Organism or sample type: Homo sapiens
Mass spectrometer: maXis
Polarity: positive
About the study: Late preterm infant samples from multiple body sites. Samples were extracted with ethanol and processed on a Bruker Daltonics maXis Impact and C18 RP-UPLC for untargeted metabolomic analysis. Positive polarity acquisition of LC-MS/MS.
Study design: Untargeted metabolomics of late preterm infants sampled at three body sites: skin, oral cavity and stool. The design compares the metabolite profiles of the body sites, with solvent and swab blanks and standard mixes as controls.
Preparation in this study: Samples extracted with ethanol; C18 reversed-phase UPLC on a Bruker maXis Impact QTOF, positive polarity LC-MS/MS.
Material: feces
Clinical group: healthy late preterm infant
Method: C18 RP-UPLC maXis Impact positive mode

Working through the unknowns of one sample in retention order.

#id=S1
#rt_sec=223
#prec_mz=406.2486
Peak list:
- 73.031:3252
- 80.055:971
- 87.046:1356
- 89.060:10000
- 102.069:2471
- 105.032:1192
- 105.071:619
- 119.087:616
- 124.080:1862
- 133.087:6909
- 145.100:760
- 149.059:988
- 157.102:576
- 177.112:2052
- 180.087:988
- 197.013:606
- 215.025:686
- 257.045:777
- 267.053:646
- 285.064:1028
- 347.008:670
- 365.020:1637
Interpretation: Low-mass fragments fit 157.102 C12H13+, 105.071 C8H9+, 89.060 C4H9O2+, 87.046 C4H7O2+.

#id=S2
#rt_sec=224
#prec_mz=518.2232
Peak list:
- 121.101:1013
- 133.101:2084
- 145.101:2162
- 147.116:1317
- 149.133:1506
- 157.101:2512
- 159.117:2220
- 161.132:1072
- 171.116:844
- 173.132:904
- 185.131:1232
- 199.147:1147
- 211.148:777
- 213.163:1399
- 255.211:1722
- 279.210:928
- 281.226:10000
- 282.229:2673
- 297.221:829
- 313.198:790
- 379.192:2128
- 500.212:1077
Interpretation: Best ion formula, uncertain: C24H40NO7S2+. (p = 0.50).
Assigned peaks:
  500.212 = C24H38NO6S2+ (loss of H2O)
  379.192 = C21H31O4S+ (loss of C3H9NO3S)
  313.198 = C21H29S+
  297.221 = C21H29O+
  281.226 = C21H29+
  279.210 = C21H27+
  255.211 = C19H27+
  213.163 = C16H21+
  211.148 = C16H19+
  199.147 = C15H19+
  185.131 = C14H17+
  173.132 = C13H17+
  171.116 = C13H15+
  161.132 = C12H17+
  159.117 = C12H15+
  157.101 = C12H13+
  149.133 = C11H17+
  147.116 = C11H15+
  145.101 = C11H13+
  133.101 = C10H13+
  121.101 = C9H13+

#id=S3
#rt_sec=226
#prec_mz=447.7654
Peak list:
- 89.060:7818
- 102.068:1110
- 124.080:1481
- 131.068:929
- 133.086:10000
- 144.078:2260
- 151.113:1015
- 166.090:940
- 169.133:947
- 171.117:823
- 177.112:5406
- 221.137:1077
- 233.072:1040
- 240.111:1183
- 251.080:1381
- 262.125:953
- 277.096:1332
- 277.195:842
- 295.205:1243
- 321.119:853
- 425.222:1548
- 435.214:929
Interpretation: Low-mass fragments fit 89.060 C4H9O2+.

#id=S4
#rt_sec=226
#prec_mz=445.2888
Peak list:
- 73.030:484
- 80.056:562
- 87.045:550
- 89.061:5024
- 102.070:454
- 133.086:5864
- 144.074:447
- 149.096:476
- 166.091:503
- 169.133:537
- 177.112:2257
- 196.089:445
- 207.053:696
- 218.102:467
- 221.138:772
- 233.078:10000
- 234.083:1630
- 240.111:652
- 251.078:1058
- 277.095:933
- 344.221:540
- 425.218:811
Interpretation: Low-mass fragments fit 89.061 C4H9O2+, 87.045 C4H7O2+.

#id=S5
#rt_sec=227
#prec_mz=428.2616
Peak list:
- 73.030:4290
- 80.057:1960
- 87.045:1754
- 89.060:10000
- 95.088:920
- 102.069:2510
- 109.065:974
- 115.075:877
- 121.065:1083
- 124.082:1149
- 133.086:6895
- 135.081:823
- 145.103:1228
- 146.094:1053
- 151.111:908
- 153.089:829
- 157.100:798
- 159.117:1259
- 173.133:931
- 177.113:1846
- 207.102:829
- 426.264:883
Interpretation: Low-mass fragments fit 173.133 C13H17+, 89.060 C4H9O2+, 87.045 C4H7O2+.

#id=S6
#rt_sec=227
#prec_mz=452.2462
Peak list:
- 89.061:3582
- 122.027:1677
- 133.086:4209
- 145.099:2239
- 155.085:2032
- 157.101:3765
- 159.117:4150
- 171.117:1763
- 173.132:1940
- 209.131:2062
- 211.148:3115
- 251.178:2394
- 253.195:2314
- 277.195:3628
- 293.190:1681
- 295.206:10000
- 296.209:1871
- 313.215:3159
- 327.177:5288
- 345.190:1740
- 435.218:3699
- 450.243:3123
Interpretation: Best ion formula, uncertain: C24H38NO5S+. (p = 0.54).
Assigned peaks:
  435.218 = C24H35O5S+ (loss of NH3)
  345.190 = C21H29O2S+ (loss of C3H9NO3)
  327.177 = C21H27OS+ (loss of C3H11NO4)
  313.215 = C21H29O2+ (loss of C3H9NO3S)
  295.206 = C21H27O+ (loss of C3H11NO4S)
  293.190 = C21H25O+ (loss of C3H13NO4S)
  277.195 = C21H25+ (loss of C3H13NO5S)
  253.195 = C19H25+ (loss of C5H13NO5S)
  251.178 = C19H23+
  211.148 = C16H19+
  209.131 = C16H17+
  173.132 = C13H17+
  171.117 = C13H15+
  159.117 = C12H15+
  157.101 = C12H13+
  155.085 = C12H11+
  122.027 = C3H8NO2S+

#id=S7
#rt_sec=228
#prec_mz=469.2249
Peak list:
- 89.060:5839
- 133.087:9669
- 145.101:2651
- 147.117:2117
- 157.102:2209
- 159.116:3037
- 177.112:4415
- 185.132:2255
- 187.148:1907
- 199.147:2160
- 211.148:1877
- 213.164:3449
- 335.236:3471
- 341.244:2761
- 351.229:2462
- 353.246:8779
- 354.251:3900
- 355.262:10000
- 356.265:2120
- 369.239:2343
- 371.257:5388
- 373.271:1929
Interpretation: Low-mass fragments fit 157.102 C12H13+, 89.060 C4H9O2+.

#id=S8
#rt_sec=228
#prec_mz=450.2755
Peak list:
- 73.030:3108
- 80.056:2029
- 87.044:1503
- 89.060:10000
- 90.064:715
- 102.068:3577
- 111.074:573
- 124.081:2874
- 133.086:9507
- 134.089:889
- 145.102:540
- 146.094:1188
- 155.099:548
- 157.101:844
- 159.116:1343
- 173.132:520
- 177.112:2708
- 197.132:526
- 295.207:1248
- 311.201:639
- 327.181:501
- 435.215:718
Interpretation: Low-mass fragments fit 145.102 C11H13+, 89.060 C4H9O2+, 87.044 C4H7O2+.

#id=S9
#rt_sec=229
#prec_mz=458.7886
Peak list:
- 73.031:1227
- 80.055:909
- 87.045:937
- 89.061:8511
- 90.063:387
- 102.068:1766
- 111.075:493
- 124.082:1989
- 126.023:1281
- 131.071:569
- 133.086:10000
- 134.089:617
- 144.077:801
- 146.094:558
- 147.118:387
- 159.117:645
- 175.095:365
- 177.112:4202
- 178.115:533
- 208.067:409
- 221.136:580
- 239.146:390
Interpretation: Low-mass fragments fit 159.117 C12H15+, 89.061 C4H9O2+, 87.045 C4H7O2+.

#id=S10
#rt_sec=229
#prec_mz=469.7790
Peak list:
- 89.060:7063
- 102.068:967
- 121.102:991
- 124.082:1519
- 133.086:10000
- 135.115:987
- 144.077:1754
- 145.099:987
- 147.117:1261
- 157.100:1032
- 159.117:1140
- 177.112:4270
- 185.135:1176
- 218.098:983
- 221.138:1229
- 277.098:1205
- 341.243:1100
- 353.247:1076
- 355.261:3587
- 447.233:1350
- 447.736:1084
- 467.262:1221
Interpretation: Low-mass fragments fit 159.117 C12H15+, 147.117 C11H15+, 121.102 C9H13+, 89.060 C4H9O2+.

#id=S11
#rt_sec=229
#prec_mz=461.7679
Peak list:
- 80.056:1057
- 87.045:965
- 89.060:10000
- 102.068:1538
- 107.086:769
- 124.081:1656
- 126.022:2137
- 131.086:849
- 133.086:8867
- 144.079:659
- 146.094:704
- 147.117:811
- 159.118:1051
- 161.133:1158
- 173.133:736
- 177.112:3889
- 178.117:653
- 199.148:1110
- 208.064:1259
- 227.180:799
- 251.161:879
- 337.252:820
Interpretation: Low-mass fragments fit 173.133 C13H17+, 161.133 C12H17+, 159.118 C12H15+, 147.117 C11H15+, 131.086 C10H11+, 107.086 C8H11+, 89.060 C4H9O2+, 87.045 C4H7O2+.

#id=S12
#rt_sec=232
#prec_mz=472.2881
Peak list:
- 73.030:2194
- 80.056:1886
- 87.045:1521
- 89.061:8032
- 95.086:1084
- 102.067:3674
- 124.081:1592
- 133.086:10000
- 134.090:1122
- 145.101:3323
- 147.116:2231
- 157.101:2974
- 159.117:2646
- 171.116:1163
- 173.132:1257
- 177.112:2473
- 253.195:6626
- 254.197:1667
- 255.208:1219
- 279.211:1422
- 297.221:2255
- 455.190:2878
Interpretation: Best ion formula, uncertain: C24H42NO8+. This scan alone may not settle the call. (p = 0.76).
Assigned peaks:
  297.221 = C21H29O+ (loss of C3H13NO7)
  279.211 = C21H27+ (loss of C3H15NO8)
  253.195 = C19H25+
  177.112 = C8H17O4+
  173.132 = C13H17+
  171.116 = C13H15+
  159.117 = C12H15+
  157.101 = C12H13+
  147.116 = C11H15+
  145.101 = C11H13+
  133.086 = C6H13O3+
  95.086 = C7H11+
  89.061 = C4H9O2+
  87.045 = C4H7O2+

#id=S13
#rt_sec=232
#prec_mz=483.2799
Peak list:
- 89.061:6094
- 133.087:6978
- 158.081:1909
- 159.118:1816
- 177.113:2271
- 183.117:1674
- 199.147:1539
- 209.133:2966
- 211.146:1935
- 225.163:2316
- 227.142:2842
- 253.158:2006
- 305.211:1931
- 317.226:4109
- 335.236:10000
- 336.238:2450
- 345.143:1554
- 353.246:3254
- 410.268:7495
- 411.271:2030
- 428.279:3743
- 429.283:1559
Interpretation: Low-mass fragments fit 159.118 C12H15+, 89.061 C4H9O2+.

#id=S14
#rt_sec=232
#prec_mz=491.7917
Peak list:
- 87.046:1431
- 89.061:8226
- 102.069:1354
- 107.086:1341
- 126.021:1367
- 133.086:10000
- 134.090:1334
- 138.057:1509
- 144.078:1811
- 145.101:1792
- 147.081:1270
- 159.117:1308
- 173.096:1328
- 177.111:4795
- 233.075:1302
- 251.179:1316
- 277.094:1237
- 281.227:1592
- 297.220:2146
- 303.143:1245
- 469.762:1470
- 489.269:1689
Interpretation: Low-mass fragments fit 159.117 C12H15+, 89.061 C4H9O2+, 87.046 C4H7O2+.

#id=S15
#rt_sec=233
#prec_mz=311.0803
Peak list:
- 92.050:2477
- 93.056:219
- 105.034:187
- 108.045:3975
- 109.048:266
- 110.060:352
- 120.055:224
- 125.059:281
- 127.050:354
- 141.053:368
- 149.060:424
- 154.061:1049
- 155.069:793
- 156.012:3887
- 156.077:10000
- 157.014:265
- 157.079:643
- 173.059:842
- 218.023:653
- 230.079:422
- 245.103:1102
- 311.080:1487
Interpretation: Likely Sulfadimethoxine, COc1cc(NS(=O)(=O)c2ccc(N)cc2)nc(OC)n1 (C12H14N4O4S, [M+H]+). Class: Benzene and substituted derivatives. (p = 0.79).
Assigned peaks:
  311.080 = C12H15N4O4S+ precursor
  245.103 = C12H13N4O2+ (loss of H2O2S)
  218.023 = C6H8N3O4S+ (loss of C6H7N)
  156.077 = C6H10N3O2+ (loss of C6H5NO2S)
  156.012 = C6H6NO2S+ (loss of C6H9N3O2)
  154.061 = C6H8N3O2+ (loss of C6H7NO2S)
  149.060 = C9H9O2+ (loss of C3H6N4O2S)
  108.045 = C6H6NO+
  92.050 = C6H6N+
Candidates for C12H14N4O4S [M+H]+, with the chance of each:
  Sulfadimethoxine, COc1cc(NS(=O)(=O)c2ccc(N)cc2)nc(OC)n1 (0.79)
  sulphamoprine, COc1cc(OC)nc(NS(=O)(=O)c2ccc(N)cc2)n1 (0.09)
  Sulfadoxine, COc1ncnc(NS(=O)(=O)c2ccc(N)cc2)c1OC (0.05)
  not listed (0.07)
